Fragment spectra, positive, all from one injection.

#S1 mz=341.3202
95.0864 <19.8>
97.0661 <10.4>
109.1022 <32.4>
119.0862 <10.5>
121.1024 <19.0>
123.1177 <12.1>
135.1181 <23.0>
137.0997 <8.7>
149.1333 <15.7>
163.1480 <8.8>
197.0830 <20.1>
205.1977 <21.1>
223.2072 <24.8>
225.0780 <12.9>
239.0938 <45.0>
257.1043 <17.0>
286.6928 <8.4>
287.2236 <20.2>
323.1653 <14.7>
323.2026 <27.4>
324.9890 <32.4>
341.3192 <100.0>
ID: Tentative composition C20H41N2O2+. The call may need more than this one scan. RT 570 s.

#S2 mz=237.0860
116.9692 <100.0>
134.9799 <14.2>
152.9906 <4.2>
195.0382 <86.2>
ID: Probably not a sample metabolite as such: calcium adduct ion, CaC8H21O3S+. RT 532 s.

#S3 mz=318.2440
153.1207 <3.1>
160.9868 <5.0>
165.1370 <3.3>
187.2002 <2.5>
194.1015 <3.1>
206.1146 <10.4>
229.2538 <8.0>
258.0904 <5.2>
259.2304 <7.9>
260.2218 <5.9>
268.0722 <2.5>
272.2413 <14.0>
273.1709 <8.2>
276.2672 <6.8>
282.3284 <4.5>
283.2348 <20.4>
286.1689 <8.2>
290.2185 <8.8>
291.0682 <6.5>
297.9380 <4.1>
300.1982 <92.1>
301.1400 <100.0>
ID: The ion is C18H33NNaO2+. Another ion of the same compound would help confirm this. Some main peaks are unassigned, so the spectrum may be mixed. RT 572 s.

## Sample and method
Organism: Mus musculus
Mass spectrometer: LTQ Orbitrap Velos
Preparation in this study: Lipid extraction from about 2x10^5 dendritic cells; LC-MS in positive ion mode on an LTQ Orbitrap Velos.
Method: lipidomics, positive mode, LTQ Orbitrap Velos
Time: 4 h
Treatment: West Nile virus wild type (WNV-NY)
Material: dendritic cells
Project: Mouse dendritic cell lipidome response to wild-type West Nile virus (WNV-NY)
Keywords: omics, proteomics, West Nile virus
Accession: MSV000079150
